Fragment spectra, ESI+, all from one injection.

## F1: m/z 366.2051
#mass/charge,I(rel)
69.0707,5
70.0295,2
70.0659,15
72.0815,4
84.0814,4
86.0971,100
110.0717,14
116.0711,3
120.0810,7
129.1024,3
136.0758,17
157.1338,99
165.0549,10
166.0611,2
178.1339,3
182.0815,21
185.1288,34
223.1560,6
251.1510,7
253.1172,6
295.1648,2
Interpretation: [M+H]+ of C18H27N3O5; a weak lead is Ala-Ile-Tyr, CCC(C)C(NC(=O)C(C)N)C(=O)NC(Cc1ccc(O)cc1)C(=O)O or something close to it. Likely class: Polypeptides. Retention time: 2.7 min.
Peaks:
69.0707 C5H9+
70.0659 C4H8N+
86.0971 C5H12N+
110.0717 C5H8N3+
120.0810 C8H10N+
136.0758 C8H10NO+
157.1338 C8H17N2O+
165.0549 C9H9O3+
182.0815 C9H12NO3+
185.1288 C9H17N2O2+
Candidates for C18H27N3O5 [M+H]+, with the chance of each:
0.17 Ile-Ala-Tyr, CCC(C)C(N)C(=O)NC(C)C(=O)NC(Cc1ccc(O)cc1)C(=O)O
0.10 Ala-Ile-Tyr, CCC(C)C(NC(=O)C(C)N)C(=O)NC(Cc1ccc(O)cc1)C(=O)O
0.06 Leu-Ala-Tyr, CC(C)CC(N)C(=O)NC(C)C(=O)NC(Cc1ccc(O)cc1)C(=O)O
0.67 none of these

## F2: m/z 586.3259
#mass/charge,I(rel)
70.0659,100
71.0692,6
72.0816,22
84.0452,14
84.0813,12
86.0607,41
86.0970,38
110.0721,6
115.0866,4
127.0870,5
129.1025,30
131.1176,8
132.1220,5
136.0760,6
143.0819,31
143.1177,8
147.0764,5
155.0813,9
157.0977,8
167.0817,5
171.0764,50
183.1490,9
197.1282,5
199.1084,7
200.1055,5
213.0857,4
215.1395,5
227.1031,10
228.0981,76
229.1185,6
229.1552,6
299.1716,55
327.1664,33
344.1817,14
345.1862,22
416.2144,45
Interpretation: Fragments with one fitting formula: 171.0764 C7H11N2O3+, 167.0817 C8H11N2O2+, 157.0977 C7H13N2O2+, 147.0764 C5H11N2O3+, 143.0819 C6H11N2O2+, 136.0760 C8H10NO+, 129.1025 C6H13N2O+, 86.0970 C5H12N+, 86.0607 C4H8NO+, 84.0813 C5H10N+, 84.0452 C4H6NO+, 72.0816 C4H10N+, 70.0659 C4H8N+. Retention time: 3.0 min.

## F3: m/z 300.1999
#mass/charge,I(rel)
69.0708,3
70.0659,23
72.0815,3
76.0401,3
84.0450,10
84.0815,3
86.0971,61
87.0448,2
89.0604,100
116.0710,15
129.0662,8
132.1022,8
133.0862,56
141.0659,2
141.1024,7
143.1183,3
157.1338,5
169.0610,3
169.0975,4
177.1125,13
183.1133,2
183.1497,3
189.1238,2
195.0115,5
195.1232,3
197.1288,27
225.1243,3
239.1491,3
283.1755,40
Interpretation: Fragments with one fitting formula: 132.1022 C6H14NO2+, 116.0710 C5H10NO2+, 89.0604 C4H9O2+, 86.0971 C5H12N+, 84.0450 C4H6NO+, 70.0659 C4H8N+. Retention time: 2.9 min.

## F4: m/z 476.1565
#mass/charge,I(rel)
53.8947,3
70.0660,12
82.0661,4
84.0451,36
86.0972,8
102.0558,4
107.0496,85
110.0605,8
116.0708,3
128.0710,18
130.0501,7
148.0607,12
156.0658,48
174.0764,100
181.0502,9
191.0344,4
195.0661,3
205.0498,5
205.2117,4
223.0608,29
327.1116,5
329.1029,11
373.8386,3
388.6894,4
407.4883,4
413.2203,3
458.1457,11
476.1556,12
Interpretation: Tentative formulas, best first: C23H26NO10+, score 0.84; C18H31NNaO10S+, score 0.11. Under C23H26NO10+: peaks explained: 458.1457 C23H24NO9+, 329.1029 C18H17O6+, 223.0608 C11H11O5+, 205.0498 C11H9O4+, 181.0502 C9H9O4+, 174.0764 C7H12NO4+, 156.0658 C7H10NO3+, 148.0607 C5H10NO4+, 130.0501 C5H8NO3+, 128.0710 C6H10NO2+, 110.0605 C6H8NO+, 107.0496 C7H7O+, 102.0558 C4H8NO2+, 86.0972 C5H12N+, 84.0451 C4H6NO+, 82.0661 C5H8N+, 70.0660 C4H8N+. Precursor loses H2O to 458.1457. Retention time: 6.7 min.

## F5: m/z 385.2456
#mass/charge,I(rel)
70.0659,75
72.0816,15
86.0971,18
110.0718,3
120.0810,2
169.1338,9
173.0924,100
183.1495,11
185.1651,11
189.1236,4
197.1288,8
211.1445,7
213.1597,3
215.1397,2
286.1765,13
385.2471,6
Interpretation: Likely formula C18H32N4O5 ([M+H]+, ion C18H33N4O5+). Retention time: 1.5 min.
Peaks:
70.0659 C4H8N+
72.0816 C4H10N+
86.0971 C5H12N+
169.1338 C9H17N2O+
173.0924 C7H13N2O3+
183.1495 C10H19N2O+
185.1651 C10H21N2O+
197.1288 C10H17N2O2+
211.1445 C11H19N2O2+
286.1765 C13H24N3O4+ (C5H9NO lost)
385.2471 C18H33N4O5+ precursor

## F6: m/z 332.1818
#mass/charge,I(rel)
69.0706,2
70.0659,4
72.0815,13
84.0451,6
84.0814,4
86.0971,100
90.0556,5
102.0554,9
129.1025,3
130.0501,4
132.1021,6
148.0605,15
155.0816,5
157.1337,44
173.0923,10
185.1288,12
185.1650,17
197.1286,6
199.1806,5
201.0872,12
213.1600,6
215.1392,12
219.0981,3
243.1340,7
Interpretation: [M+H]+ of C14H25N3O6; a weak lead is Ala-Glu-Ile, CCC(C)C(NC(=O)C(CCC(=O)O)NC(=O)C(C)N)C(=O)O or something close to it. Retention time: 1.0 min.
Peaks:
70.0659 C4H8N+
72.0815 C4H10N+
84.0451 C4H6NO+
86.0971 C5H12N+
90.0556 C3H8NO2+
102.0554 C4H8NO2+
130.0501 C5H8NO3+
132.1021 C6H14NO2+
148.0605 C5H10NO4+
155.0816 C7H11N2O2+
157.1337 C8H17N2O+
173.0923 C7H13N2O3+
185.1288 C9H17N2O2+
185.1650 C10H21N2O+
197.1286 C10H17N2O2+
199.1806 C11H23N2O+
201.0872 C8H13N2O4+
213.1600 C11H21N2O2+
215.1392 C10H19N2O3+
243.1340 C11H19N2O4+ (C3H7NO2 lost)
Candidates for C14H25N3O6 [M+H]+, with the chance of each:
0.06 Glu-Ala-Ile, CCC(C)C(NC(=O)C(C)NC(=O)C(N)CCC(=O)O)C(=O)O
0.05 Ala-Glu-Ile, CCC(C)C(NC(=O)C(CCC(=O)O)NC(=O)C(C)N)C(=O)O
0.89 none of these

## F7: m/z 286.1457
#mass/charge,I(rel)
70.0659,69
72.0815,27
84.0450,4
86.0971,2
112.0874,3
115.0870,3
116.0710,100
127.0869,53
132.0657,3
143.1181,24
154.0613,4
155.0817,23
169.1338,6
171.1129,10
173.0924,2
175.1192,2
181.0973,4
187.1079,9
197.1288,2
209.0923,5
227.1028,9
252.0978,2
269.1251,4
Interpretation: Fragments with one fitting formula: 116.0710 C5H10NO2+, 72.0815 C4H10N+, 70.0659 C4H8N+. Retention time: 0.7 min.

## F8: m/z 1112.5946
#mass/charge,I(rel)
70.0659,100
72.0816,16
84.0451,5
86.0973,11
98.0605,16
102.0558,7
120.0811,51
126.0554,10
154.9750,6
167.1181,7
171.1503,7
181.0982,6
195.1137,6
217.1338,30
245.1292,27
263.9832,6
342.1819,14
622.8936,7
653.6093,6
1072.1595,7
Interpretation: Fragments with one fitting formula: 171.1503 C9H19N2O+, 167.1181 C9H15N2O+, 126.0554 C6H8NO2+, 120.0811 C8H10N+, 102.0558 C4H8NO2+, 98.0605 C5H8NO+, 86.0973 C5H12N+, 84.0451 C4H6NO+, 72.0816 C4H10N+, 70.0659 C4H8N+. Retention time: 5.8 min.

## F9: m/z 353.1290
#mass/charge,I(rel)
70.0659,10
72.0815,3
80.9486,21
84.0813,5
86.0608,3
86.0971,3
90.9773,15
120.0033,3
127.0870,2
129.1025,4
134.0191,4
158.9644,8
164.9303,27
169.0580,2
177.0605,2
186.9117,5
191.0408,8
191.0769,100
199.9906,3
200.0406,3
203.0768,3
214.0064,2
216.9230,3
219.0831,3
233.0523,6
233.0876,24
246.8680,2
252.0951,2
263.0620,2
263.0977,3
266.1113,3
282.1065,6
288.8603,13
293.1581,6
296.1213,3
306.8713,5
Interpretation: Precursor loses C6H10O5 to 191.0769. Fragments with one fitting formula: 84.0813 C5H10N+, 70.0659 C4H8N+. Retention time: 0.6 min.

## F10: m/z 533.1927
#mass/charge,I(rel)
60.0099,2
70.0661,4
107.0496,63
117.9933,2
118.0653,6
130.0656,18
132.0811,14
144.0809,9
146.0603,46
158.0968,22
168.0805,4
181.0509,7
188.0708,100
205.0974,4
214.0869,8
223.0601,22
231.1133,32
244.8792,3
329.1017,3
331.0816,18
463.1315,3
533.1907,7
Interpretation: Likely formula C29H28N2O8 ([M+H]+, ion C29H29N2O8+). Retention time: 7.7 min.
Peaks:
107.0496 C7H7O+
118.0653 C8H8N+
130.0656 C9H8N+
132.0811 C9H10N+
144.0809 C10H10N+
146.0603 C9H8NO+
158.0968 C11H12N+
181.0509 C9H9O4+
188.0708 C11H10NO2+
205.0974 C11H13N2O2+
214.0869 C13H12NO2+
223.0601 C11H11O5+
231.1133 C13H15N2O2+
331.0816 C17H15O7+
533.1907 C29H29N2O8+ precursor

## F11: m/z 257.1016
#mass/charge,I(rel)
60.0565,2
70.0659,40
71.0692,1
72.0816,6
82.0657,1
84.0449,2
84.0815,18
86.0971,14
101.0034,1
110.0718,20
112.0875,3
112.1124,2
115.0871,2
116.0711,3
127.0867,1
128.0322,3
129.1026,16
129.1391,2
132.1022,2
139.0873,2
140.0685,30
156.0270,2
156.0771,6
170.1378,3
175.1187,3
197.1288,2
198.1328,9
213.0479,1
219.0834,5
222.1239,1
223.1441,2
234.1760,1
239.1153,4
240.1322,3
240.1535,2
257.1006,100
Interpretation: [M+Na]+ of C11H14N4O2; best candidate, uncertain: Cyclo(his-pro), O=C1C(Cc2cnc[nH]2)N=C(O)C2CCCN12. Likely class: Carboxylic acids and derivatives. Another ion of the same compound would help confirm this. Retention time: 0.7 min.
Peaks:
70.0659 C4H8N+
72.0816 C4H10N+
84.0449 C4H6NO+
84.0815 C5H10N+
86.0971 C5H12N+
110.0718 C5H8N3+
112.0875 C5H10N3+
115.0871 C5H11N2O+
116.0711 C5H10NO2+
139.0873 C7H11N2O+
140.0685 C5H11NNaO2+
156.0771 C6H10N3O2+
257.1006 C11H14N4NaO2+ precursor

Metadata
Source: Bacteroides thetaiotaomicron
Mass spectrometer: Q Exactive
Extract: methanol-water 1:1
Method: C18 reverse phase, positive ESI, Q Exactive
Strain: VPI-5482
Time: 6 h
Treatment: chemical mixture added
Study: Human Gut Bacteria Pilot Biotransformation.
